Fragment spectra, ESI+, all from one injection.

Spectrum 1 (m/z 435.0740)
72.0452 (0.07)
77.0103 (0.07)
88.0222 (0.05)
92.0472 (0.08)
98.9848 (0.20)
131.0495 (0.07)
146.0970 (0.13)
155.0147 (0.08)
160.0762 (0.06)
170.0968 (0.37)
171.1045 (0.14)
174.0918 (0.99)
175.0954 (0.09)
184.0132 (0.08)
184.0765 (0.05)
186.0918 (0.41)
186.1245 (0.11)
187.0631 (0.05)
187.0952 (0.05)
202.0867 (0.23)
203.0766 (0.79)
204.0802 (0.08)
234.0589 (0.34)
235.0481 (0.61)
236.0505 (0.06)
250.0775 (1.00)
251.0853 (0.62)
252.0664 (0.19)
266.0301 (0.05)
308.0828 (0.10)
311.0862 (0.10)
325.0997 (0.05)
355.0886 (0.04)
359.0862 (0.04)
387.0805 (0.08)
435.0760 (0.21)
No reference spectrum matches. No confident formula. Small ions: 146.0970 C10H12N+, 72.0452 C3H6NO+. Retention 13.3 min.

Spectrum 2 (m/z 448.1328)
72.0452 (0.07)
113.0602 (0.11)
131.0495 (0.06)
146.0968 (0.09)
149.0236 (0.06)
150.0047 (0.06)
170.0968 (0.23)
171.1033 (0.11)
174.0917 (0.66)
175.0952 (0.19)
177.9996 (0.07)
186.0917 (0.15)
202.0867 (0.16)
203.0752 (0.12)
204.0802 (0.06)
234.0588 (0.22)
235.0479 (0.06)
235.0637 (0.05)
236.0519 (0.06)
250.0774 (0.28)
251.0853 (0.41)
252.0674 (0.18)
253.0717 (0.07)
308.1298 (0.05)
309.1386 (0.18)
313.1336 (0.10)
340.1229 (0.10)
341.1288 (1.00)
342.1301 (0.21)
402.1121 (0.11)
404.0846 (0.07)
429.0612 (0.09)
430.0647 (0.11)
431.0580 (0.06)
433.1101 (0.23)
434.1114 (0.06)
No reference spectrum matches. Candidate ion formulas, none certain: C24H22N3O4S+ 0.41. Small ions: 146.0968 C10H12N+, 113.0602 C6H9O2+, 72.0452 C3H6NO+. Retention 13.4 min.

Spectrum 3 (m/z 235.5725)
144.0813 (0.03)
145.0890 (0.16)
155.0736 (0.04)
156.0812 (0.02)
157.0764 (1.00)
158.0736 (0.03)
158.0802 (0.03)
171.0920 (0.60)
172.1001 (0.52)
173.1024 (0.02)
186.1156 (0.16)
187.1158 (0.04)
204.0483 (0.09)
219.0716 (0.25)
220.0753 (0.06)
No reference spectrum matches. No confident formula. Retention 13.3 min.

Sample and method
Source given for the study: environmental samples
Study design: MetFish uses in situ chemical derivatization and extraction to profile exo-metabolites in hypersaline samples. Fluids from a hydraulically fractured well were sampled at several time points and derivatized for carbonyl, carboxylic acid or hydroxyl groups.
Material: fracking fluid
Method: amino acid targeted analysis
Title: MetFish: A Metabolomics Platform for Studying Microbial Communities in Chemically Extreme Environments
